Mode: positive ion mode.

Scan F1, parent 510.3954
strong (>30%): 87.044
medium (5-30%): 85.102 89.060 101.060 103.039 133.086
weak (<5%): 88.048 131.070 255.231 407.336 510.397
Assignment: Small ions: 133.086 C6H13O3+, 103.039 C4H7O3+, 101.060 C5H9O2+, 89.060 C4H9O2+, 87.044 C4H7O2+, 85.102 C6H13+. Often a marker: 89.060 (polyethylene glycol unit); isomers are possible. No confident formula. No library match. RT = 5.7 min

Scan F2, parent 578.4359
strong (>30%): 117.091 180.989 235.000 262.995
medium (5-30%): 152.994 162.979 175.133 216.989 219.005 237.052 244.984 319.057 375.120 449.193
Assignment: Small ions: 117.091 C6H13O2+. No confident formula. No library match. RT = 5.7 min

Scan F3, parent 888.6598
strong (>30%): 99.081 [C6H11O+] 115.076 [C6H11O2+] 157.122 [C9H17O2+]
medium (5-30%): 81.070 [C6H9+] 87.045 [C4H7O2+] 89.060 [C4H9O2+] 101.060 [C5H9O2+] 101.096 [C6H13O+] 117.091 [C6H13O2+] 133.086 [C6H13O3+] 158.126 175.133 [C9H19O3+] 215.167 309.278 [C20H37O2+]
Assignment: Ion formula probably C45H94NO15+. This ion alone may not settle the call. (p = 0.56). RT = 5.7 min

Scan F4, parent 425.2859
strong (>30%): 425.287 [C22H42NaO6+ (precursor)]
weak (<5%): 87.045 [C4H7O2+] 89.060 95.086 [C7H11+] 133.086 254.247 272.258
Assignment: Ion formula probably C22H42NaO6+. (p = 0.69). RT = 5.7 min

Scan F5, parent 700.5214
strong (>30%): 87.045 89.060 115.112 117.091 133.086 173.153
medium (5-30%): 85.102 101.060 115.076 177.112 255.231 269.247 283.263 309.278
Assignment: Small ions: 133.086 C6H13O3+, 117.091 C6H13O2+, 115.112 C7H15O+, 115.076 C6H11O2+, 101.060 C5H9O2+, 89.060 C4H9O2+, 87.045 C4H7O2+, 85.102 C6H13+. Often a marker: 133.086 (polyethylene glycol unit), 89.060 (polyethylene glycol unit); isomers are possible. No confident formula. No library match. RT = 5.7 min

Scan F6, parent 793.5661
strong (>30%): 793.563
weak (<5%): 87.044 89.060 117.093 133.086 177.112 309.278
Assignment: Small ions: 133.086 C6H13O3+, 89.060 C4H9O2+, 87.044 C4H7O2+. Often a marker: 133.086 (polyethylene glycol unit), 89.060 (polyethylene glycol unit); isomers are possible. No confident formula. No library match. RT = 5.8 min

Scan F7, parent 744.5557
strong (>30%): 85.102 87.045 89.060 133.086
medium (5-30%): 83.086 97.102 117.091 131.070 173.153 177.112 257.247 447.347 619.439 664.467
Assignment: Small ions: 133.086 C6H13O3+, 131.070 C6H11O3+, 117.091 C6H13O2+, 97.102 C7H13+, 89.060 C4H9O2+, 87.045 C4H7O2+, 85.102 C6H13+, 83.086 C6H11+. Often a marker: 133.086 (polyethylene glycol unit), 89.060 (polyethylene glycol unit); isomers are possible. No confident formula. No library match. RT = 5.8 min

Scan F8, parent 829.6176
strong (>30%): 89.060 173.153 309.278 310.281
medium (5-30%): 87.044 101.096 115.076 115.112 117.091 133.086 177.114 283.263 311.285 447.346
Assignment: Small ions: 133.086 C6H13O3+, 117.091 C6H13O2+, 115.112 C7H15O+, 115.076 C6H11O2+, 101.096 C6H13O+, 89.060 C4H9O2+, 87.044 C4H7O2+. Often a marker: 133.086 (polyethylene glycol unit), 89.060 (polyethylene glycol unit); isomers are possible. No confident formula. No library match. RT = 5.9 min

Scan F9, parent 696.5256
strong (>30%): 309.278 [C20H37O2+]
medium (5-30%): 87.044 [C4H7O2+] 89.060 [C4H9O2+] 117.091 [C6H13O2+] 133.086 [C6H13O3+] 199.169 [C12H23O2+] 310.281
Assignment: [M+NH4]+ of C36H70O11; a weak lead is CCCCCCCCC=CCCCCCCCC(=O)OCCOCCOCCOCCOCCOCCOCCOCCOCCO or something close to it. Likely class: Fatty Acyls. (p = 0.63). RT = 5.9 min.
Structure candidates for C36H70O11 [M+NH4]+, most likely first: 0.63 CCCCCCCCC=CCCCCCCCC(=O)OCCOCCOCCOCCOCCOCCOCCOCCOCCO | 0.37 not listed

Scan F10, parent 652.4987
strong (>30%): 309.278 [C20H37O2+]
medium (5-30%): 89.060 133.086 213.184 [C13H25O2+] 310.281
weak (<5%): 87.044 [C4H7O2+] 117.091 [C6H13O2+]
Assignment: [M+NH4]+ of C34H66O10; a weak lead is CCCCCCCCC=CCCCCCCCC(=O)OCCOCCOCCOCCOCCOCCOCCOCCO or something close to it. Likely class: Fatty Acyls. (p = 0.57). RT = 5.9 min.
Structure candidates for C34H66O10 [M+NH4]+, most likely first: 0.57 CCCCCCCCC=CCCCCCCCC(=O)OCCOCCOCCOCCOCCOCCOCCOCCO | 0.43 not listed

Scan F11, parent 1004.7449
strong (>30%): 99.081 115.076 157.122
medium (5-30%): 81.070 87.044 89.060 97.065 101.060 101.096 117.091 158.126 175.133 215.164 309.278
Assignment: Small ions: 117.091 C6H13O2+, 115.076 C6H11O2+, 101.096 C6H13O+, 101.060 C5H9O2+, 99.081 C6H11O+, 97.065 C6H9O+, 89.060 C4H9O2+, 87.044 C4H7O2+, 81.070 C6H9+. No confident formula. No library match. RT = 5.9 min

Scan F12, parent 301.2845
strong (>30%): 240.232 [C15H30NO+ (loss of C2H7NO)]
medium (5-30%): 241.235 301.284 [C17H37N2O2+ (precursor)]
weak (<5%): 89.060
Assignment: [M+H]+ of C17H36N2O2; probably lauramidopropyl dimethylamine oxide, CCCCCCCCCCCC(=O)NCCC[N+](C)(C)[O-] or a near isomer. (p = 0.76). RT = 5.9 min.
Structure candidates for C17H36N2O2 [M+H]+, most likely first: 0.76 lauramidopropyl dimethylamine oxide, CCCCCCCCCCCC(=O)NCCC[N+](C)(C)[O-] | 0.24 not listed

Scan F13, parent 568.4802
strong (>30%): 85.102 [C6H13+] 89.060 133.086
medium (5-30%): 87.045 [C4H7O2+] 97.102 [C7H13+] 99.117 [C7H15+] 101.060 [C5H9O2+] 111.117 [C8H15+] 117.091 [C6H13O2+] 169.195 [C12H25+] 175.133 [C9H19O3+] 177.112 213.221 [C14H29O+] 301.273 [C18H37O3+]
Assignment: [M+NH4]+ of C30H62O8; a weak lead is CCCCCCCCCCCCCCCCOCCOCCOCCOCCOCCOCCOCCO or something close to it. (p = 0.51). RT = 5.9 min.
Structure candidates for C30H62O8 [M+NH4]+, most likely first: 0.18 CCCCCCCCCCCCCCCCOCCOCCOCCOCCOCCOCCOCCO | 0.16 CCCCCCCCCCCCOCCOCCOCCOCCOCCOCCOCCOCCCC | 0.66 not listed

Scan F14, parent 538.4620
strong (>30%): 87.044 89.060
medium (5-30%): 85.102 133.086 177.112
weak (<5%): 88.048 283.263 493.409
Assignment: Small ions: 133.086 C6H13O3+, 89.060 C4H9O2+, 87.044 C4H7O2+, 85.102 C6H13+. Often a marker: 133.086 (polyethylene glycol unit), 89.060 (polyethylene glycol unit); isomers are possible. No confident formula. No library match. RT = 5.9 min

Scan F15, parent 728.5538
strong (>30%): 87.045 [C4H7O2+] 89.060 [C4H9O2+]
medium (5-30%): 85.102 [C6H13+] 97.102 [C7H13+] 101.060 [C5H9O2+] 115.076 [C6H11O2+] 117.091 [C6H13O2+] 131.070 [C6H11O3+] 133.086 [C6H13O3+] 177.112 [C8H17O4+]
weak (<5%): 83.086 [C6H11+] 88.048 257.248 [C16H33O2+] 283.263 [C18H35O2+]
Assignment: Ion formula probably C37H78NO12+. (p = 0.56). RT = 6.0 min.
Structure candidates for C37H74O12 [M+NH4]+, most likely first: 0.38 C=CCOCCOCCOCCOCCOCCOCCOCCOCCOCCOCCOCCOCCCCCCCCCCCC | 0.05 CCCCCCCCCCCCOCCOCCOCCOCCOCCOCCOCCOCCOCCOCCC(=O)OC(C)(C)C | 0.05 CCCCCCCCCCCCOCCOCCOCCOCCOCCOCCOCCOCCOCCOCCOC1CCCCO1 | 0.52 not listed

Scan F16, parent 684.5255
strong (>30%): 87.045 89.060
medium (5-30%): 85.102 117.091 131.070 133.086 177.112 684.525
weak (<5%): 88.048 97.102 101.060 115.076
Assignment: Small ions: 133.086 C6H13O3+, 131.070 C6H11O3+, 117.091 C6H13O2+, 89.060 C4H9O2+, 87.045 C4H7O2+, 85.102 C6H13+. Often a marker: 133.086 (polyethylene glycol unit), 89.060 (polyethylene glycol unit); isomers are possible. No confident formula. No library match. RT = 6.0 min

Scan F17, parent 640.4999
strong (>30%): 87.045 [C4H7O2+] 89.060 [C4H9O2+]
medium (5-30%): 85.102 [C6H13+] 101.060 [C5H9O2+] 117.091 [C6H13O2+] 133.086 [C6H13O3+] 177.112 [C8H17O4+] 283.263 [C18H35O2+] 640.497 [C33H70NO10+ (precursor)]
weak (<5%): 88.048 126.103 131.070 [C6H11O3+]
Assignment: Ion C33H70NO10+, likely [M+NH4]+ of C33H66O10; structure open. This scan alone may not settle the call. (p = 0.86). RT = 6.0 min.
Structure candidates for C33H66O10 [M+NH4]+, most likely first: 0.43 C=CCOCCOCCOCCOCCOCCOCCOCCOCCOCCOCCCCCCCCCCCC | 0.03 CCCCCCCCCCCCOCCOCCOCCOCCOCCOCCOCCOCCC(=O)OC(C)(C)C | 0.03 CCCCCCCCCCCCOCCOCCOCCOCCOCCOCCOCCOCCOC1CCCCO1 | 0.51 not listed

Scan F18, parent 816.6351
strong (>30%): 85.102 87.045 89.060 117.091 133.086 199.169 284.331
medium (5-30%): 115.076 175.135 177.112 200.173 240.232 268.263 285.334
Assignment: Small ions: 133.086 C6H13O3+, 117.091 C6H13O2+, 115.076 C6H11O2+, 89.060 C4H9O2+, 87.045 C4H7O2+, 85.102 C6H13+. Often a marker: 133.086 (polyethylene glycol unit), 89.060 (polyethylene glycol unit); isomers are possible. No confident formula. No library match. RT = 6.0 min

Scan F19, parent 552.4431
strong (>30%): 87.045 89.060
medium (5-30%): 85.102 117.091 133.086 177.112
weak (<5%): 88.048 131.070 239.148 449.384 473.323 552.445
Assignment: Small ions: 133.086 C6H13O3+, 117.091 C6H13O2+, 89.060 C4H9O2+, 87.045 C4H7O2+, 85.102 C6H13+. Often a marker: 133.086 (polyethylene glycol unit), 89.060 (polyethylene glycol unit); isomers are possible. No confident formula. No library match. RT = 6.0 min

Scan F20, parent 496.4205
strong (>30%): 89.060 133.086
medium (5-30%): 85.102 [C6H13+] 177.112 283.175 [C12H27O7+] 285.278 479.394 [C26H55O7+ (loss of NH3)] 480.397
weak (<5%): 90.063 97.102 [C7H13+]
Assignment: [M+NH4]+ of C26H54O7; a weak lead is 3,6,9,12,15,18-Hexaoxadotriacontan-1-ol, CCCCCCCCCCCCCCOCCOCCOCCOCCOCCOCCO or something close to it. (p = 0.59). RT = 6.0 min.
Structure candidates for C26H54O7 [M+NH4]+, most likely first: 0.59 3,6,9,12,15,18-Hexaoxadotriacontan-1-ol, CCCCCCCCCCCCCCOCCOCCOCCOCCOCCOCCO | 0.41 not listed

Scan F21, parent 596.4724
strong (>30%): 87.045 [C4H7O2+] 89.060 133.086
medium (5-30%): 85.102 [C6H13+] 97.102 [C7H13+] 117.091 [C6H13O2+] 131.070 [C6H11O3+] 177.112 283.174 311.294 [C20H39O2+] 371.227 [C16H35O9+] 517.352
weak (<5%): 175.097 [C8H15O4+] 457.349
Assignment: Ion C31H66NO9+, likely [M+NH4]+ of C31H62O9; structure open. Likely class: Carboxylic acids and derivatives. (p = 0.83). RT = 6.0 min.
Structure candidates for C31H62O9 [M+NH4]+, most likely first: 0.09 CCCCCCCCCCCCCCCOCCOCCOCCOCCOCCOCCOCCOC(C)=O | 0.05 CCCCCCCCCCCCCCCOCCOCCOCCOCCOCCOCCOCCC(=O)OC | 0.86 not listed

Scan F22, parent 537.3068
strong (>30%): 457.349 [C24H50NaO6+ (loss of SO3)] 458.353
medium (5-30%): 87.045 [C4H7O2+] 89.060 [C4H9O2+] 413.323 [C22H46NaO5+]
weak (<5%): 85.102 [C6H13+]
Assignment: [M+Na]+ of C24H50O9S; probably CCCCCCCCCCCCCCOCCOCCOCCOCCOCCOS(=O)(=O)O or a near isomer. (p = 0.72). RT = 6.1 min.
Structure candidates for C24H50O9S [M+Na]+, most likely first: 0.72 CCCCCCCCCCCCCCOCCOCCOCCOCCOCCOS(=O)(=O)O | 0.28 not listed

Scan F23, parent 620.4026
strong (>30%): 89.060 [C4H9O2+] 133.086 [C6H13O3+] 523.420 [C28H59O8+ (loss of H3NO3S)]
medium (5-30%): 85.102 [C6H13+] 97.102 [C7H13+] 117.091 [C6H13O2+] 177.112 [C8H17O4+] 285.278 [C18H37O2+] 327.201 329.304 [C20H41O3+] 524.423 540.446 541.450
weak (<5%): 90.063
Assignment: [M+NH4]+ of C28H58O11S; probably CCCCCCCCCCCCCCOCCOCCOCCOCCOCCOCCOCCOS(=O)(=O)O or a near isomer. (p = 0.71). RT = 6.1 min.
Structure candidates for C28H58O11S [M+NH4]+, most likely first: 0.71 CCCCCCCCCCCCCCOCCOCCOCCOCCOCCOCCOCCOS(=O)(=O)O | 0.29 not listed

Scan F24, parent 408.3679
strong (>30%): 89.060 133.086 195.123 [C8H19O5+] 391.341 [C22H47O5+ (loss of NH3)]
medium (5-30%): 85.102 [C6H13+] 87.045 [C4H7O2+] 107.070 [C4H11O3+] 151.096 [C6H15O4+] 177.112 392.344
weak (<5%): 90.064 196.126
Assignment: [M+NH4]+ of C22H46O5; a weak lead is 2-[2-[2-(2-tetradecoxyethoxy)ethoxy]ethoxy]ethanol, CCCCCCCCCCCCCCOCCOCCOCCOCCO or something close to it. Likely class: Organooxygen compounds. (p = 0.69). RT = 6.1 min.
Structure candidates for C22H46O5 [M+NH4]+, most likely first: 0.69 2-[2-[2-(2-tetradecoxyethoxy)ethoxy]ethoxy]ethanol, CCCCCCCCCCCCCCOCCOCCOCCOCCO | 0.31 not listed

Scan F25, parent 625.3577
strong (>30%): 545.402 [C28H58NaO8+ (loss of SO3)] 546.405
medium (5-30%): 501.375 [C26H54NaO7+] 547.408
weak (<5%): 87.044 [C4H7O2+] 89.059 [C4H9O2+]
Assignment: [M+Na]+ of C28H58O11S; a weak lead is CCCCCCCCCCCCCCOCCOCCOCCOCCOCCOCCOCCOS(=O)(=O)O or something close to it. (p = 0.68). RT = 6.1 min.
Structure candidates for C28H58O11S [M+Na]+, most likely first: 0.68 CCCCCCCCCCCCCCOCCOCCOCCOCCOCCOCCOCCOS(=O)(=O)O | 0.32 not listed

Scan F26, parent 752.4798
strong (>30%): 89.060 [C4H9O2+] 133.086 [C6H13O3+] 656.528
medium (5-30%): 85.102 [C6H13+] 87.045 [C4H7O2+] 117.091 [C6H13O2+] 177.112 [C8H17O4+] 285.278 [C18H37O2+] 329.305 [C20H41O3+] 611.472 [C32H67O10+] 655.498 [C34H71O11+ (loss of H3NO3S)] 657.532 672.524 673.528
Assignment: [M+NH4]+ of C34H70O14S; a weak lead is CCCCCCCCCCCCCCOCCOCCOCCOCCOCCOCCOCCOCCOCCOCCOS(=O)(=O)O or something close to it. (p = 0.55). RT = 6.1 min.
Structure candidates for C34H70O14S [M+NH4]+, most likely first: 0.55 CCCCCCCCCCCCCCOCCOCCOCCOCCOCCOCCOCCOCCOCCOCCOS(=O)(=O)O | 0.45 not listed

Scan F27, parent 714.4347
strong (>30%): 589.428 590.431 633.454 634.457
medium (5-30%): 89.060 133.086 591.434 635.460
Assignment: Small ions: 133.086 C6H13O3+, 89.060 C4H9O2+. No confident formula. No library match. RT = 6.1 min

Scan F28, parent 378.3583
strong (>30%): 89.060 151.096 [C6H15O4+]
medium (5-30%): 85.102 [C6H13+] 107.071 [C4H11O3+] 133.086 152.100 361.331 [C21H45O4+ (loss of NH3)] 363.309
weak (<5%): 90.063
Assignment: [M+NH4]+ of C21H44O4; a weak lead is 2-[2-(2-pentadecoxyethoxy)ethoxy]ethanol, CCCCCCCCCCCCCCCOCCOCCOCCO or something close to it. (p = 0.66). RT = 6.2 min.
Structure candidates for C21H44O4 [M+NH4]+, most likely first: 0.66 2-[2-(2-pentadecoxyethoxy)ethoxy]ethanol, CCCCCCCCCCCCCCCOCCOCCOCCO | 0.34 not listed

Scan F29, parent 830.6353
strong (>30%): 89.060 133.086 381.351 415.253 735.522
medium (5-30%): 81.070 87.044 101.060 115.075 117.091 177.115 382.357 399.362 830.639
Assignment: Small ions: 133.086 C6H13O3+, 117.091 C6H13O2+, 115.075 C6H11O2+, 101.060 C5H9O2+, 89.060 C4H9O2+, 87.044 C4H7O2+, 81.070 C6H9+. Often a marker: 133.086 (polyethylene glycol unit), 89.060 (polyethylene glycol unit); isomers are possible. No confident formula. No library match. RT = 6.5 min

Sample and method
Source given for the study: environmental samples
Instrument: Q Exactive
Extract: 50% ethanol swab
Material: surface swab
Setting: roommates apartment
Title: MS Human Habitat Group 4
Tags: Room, floor, furniture, environment
MassIVE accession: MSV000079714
